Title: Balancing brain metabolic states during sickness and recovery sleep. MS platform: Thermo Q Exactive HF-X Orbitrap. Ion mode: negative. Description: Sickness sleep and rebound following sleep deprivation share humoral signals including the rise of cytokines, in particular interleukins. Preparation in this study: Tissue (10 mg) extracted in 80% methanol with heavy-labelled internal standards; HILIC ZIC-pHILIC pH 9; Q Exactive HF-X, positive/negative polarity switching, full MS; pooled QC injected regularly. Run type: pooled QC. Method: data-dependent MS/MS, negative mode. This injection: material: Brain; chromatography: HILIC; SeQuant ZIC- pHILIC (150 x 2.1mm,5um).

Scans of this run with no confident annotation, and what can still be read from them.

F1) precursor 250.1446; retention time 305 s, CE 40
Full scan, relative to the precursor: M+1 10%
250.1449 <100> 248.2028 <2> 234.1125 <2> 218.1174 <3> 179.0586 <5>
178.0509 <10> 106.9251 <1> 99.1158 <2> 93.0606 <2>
C14H20NO3-; most likely C14H21NO3 as [M-H]-. No structure assigned. A better scan would help confirm this. Confidence 0.92.
Peak assignments: 250.1449 = C14H20NO3- (precursor) | 234.1125 = C13H16NO3- loss of CH4 | 179.0586 = C9H9NO3-• | 178.0509 = C9H8NO3- loss of C5H12

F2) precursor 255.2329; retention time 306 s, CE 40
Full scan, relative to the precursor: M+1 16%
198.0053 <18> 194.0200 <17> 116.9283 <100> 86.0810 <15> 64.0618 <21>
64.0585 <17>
C16H31O2-; most likely C16H32O2 as [M-H]-. No structure assigned. Much of the strong signal is not assigned to this ion.

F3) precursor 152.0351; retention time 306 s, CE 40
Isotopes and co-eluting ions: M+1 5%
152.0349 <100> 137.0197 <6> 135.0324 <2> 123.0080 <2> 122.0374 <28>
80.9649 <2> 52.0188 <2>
C7H6NO3-; most likely C7H7NO3 as [M-H]-. No structure assigned.

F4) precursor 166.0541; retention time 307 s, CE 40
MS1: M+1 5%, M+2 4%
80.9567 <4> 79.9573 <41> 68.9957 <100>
Ion formula probably C5H12NO3S-. A better scan would help confirm this. Much of the strong signal is not assigned to this ion.

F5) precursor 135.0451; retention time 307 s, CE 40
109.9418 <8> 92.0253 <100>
C8H7O2-; most likely C8H8O2 as [M-H]-. No structure assigned. The spectrum may be mixed.

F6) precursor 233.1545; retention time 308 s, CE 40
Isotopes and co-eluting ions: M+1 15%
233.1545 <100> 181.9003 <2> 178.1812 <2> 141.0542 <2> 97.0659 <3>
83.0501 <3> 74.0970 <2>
Composition C15H21O2-; not identified further.

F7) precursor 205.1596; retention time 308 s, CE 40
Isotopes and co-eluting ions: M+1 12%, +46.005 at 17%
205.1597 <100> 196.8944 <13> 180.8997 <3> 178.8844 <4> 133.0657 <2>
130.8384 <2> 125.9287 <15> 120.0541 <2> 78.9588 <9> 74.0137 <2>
Ion formula probably C14H21O-. This spectrum alone may not be enough to confirm it.

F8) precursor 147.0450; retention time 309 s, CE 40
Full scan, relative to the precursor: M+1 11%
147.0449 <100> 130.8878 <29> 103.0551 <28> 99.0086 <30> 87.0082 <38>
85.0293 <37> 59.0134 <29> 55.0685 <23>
Composition C9H7O2-; not identified further.

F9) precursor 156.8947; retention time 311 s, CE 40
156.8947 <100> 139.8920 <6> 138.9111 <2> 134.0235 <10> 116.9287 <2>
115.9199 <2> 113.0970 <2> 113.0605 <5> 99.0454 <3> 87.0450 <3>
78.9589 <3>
Likely inorganic or metal-containing ion. Confidence 0.80. The spectrum may be mixed.

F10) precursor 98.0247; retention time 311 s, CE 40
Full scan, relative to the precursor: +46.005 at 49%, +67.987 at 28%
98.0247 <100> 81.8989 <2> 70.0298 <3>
C4H4NO2-; most likely C4H5NO2 as [M-H]-. No structure assigned. Confidence 0.84.
Chance of each structure for C4H5NO2 [M-H]-: Succinimide, O=C1CCC(=O)N1 15% | not listed 85%
Peak assignments: 98.0247 = C4H4NO2- (precursor) | 70.0298 = C3H4NO- loss of CO

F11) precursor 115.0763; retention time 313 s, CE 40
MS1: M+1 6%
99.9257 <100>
Composition C6H11O2-; not identified further. Possibly formed in the source. Much of the strong signal is not assigned to this ion.

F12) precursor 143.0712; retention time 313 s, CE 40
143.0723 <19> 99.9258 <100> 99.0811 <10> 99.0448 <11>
Composition C7H11O3-; not identified further. The spectrum may be mixed.

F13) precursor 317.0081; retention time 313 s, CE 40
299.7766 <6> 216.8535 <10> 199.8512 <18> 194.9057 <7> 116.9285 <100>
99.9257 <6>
Likely inorganic or metal-containing ion. Confidence 0.80. The spectrum may be mixed.

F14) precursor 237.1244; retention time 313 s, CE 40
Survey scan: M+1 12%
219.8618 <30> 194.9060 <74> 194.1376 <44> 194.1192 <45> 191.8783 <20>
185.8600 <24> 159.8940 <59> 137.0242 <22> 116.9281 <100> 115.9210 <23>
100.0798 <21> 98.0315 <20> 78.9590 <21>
C12H17N2O3-; most likely C12H18N2O3 as [M-H]-. No structure assigned. Much of the strong signal is not assigned to this ion.

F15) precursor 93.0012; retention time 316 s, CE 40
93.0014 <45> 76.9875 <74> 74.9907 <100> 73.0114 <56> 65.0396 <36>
Ion formula probably C2H5O2S-. This ion alone may not settle the call. The spectrum may be mixed.

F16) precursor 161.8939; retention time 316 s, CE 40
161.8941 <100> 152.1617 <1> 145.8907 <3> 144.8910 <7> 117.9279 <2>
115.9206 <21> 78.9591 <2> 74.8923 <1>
Likely inorganic or metal-containing ion. Confidence 0.80.

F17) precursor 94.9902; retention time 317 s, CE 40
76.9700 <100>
Ion formula probably CH4O3P-. Much of the strong signal is not assigned to this ion. The spectrum may be mixed.

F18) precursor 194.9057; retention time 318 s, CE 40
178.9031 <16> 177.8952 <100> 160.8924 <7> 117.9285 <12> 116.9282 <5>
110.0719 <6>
Likely inorganic or metal-containing ion. Confidence 0.80.

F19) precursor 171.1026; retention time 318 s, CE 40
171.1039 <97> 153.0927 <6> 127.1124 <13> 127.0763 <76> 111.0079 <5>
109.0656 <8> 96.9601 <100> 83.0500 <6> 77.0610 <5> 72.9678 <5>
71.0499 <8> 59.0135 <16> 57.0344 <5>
Ion formula probably C9H15O3-. Confidence 0.90. The spectrum may be mixed.
Peak assignments: 171.1039 = C9H15O3- (precursor) | 153.0927 = C9H13O2- loss of H2O | 127.1124 = C8H15O- loss of CO2 | 127.0763 = C7H11O2- loss of C2H4O | 109.0656 = C7H9O- loss of C2H6O2 | 83.0500 = C5H7O- loss of C4H8O2 | 77.0610 = C3H9O2- loss of C6H6O | 71.0499 = C4H7O- loss of C5H8O2 | 59.0135 = C2H3O2- loss of C7H12O | 57.0344 = C3H5O- loss of C6H10O2

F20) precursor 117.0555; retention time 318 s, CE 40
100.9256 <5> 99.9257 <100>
Ion formula probably C5H9O3-. This ion alone may not settle the call. The spectrum may be mixed.

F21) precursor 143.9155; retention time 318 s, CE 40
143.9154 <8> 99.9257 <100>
Likely inorganic or metal-containing ion. Confidence 0.65.

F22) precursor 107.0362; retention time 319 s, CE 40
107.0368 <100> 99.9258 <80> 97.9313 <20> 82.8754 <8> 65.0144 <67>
Ion formula probably C4H3N4-. The spectrum may be mixed.

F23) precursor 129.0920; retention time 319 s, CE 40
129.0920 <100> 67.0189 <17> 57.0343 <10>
C7H13O2-; most likely C7H14O2 as [M-H]-. No structure assigned. Confidence 0.89. The spectrum may be mixed.
Peak assignments: 129.0920 = C7H13O2- (precursor) | 67.0189 = C4H3O- loss of C3H10O | 57.0343 = C3H5O- loss of C4H8O

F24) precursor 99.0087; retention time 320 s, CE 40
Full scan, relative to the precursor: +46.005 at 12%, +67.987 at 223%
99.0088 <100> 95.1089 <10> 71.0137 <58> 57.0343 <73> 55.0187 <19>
C4H3O3-; most likely C4H4O3 as [M-H]-. No structure assigned.

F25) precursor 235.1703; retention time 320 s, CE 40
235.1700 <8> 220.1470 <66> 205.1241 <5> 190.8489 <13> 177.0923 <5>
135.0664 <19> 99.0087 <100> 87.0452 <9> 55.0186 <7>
C15H23O2-; most likely C15H24O2 as [M-H]-. No structure assigned. Much of the strong signal is not assigned to this ion. The spectrum may be mixed.
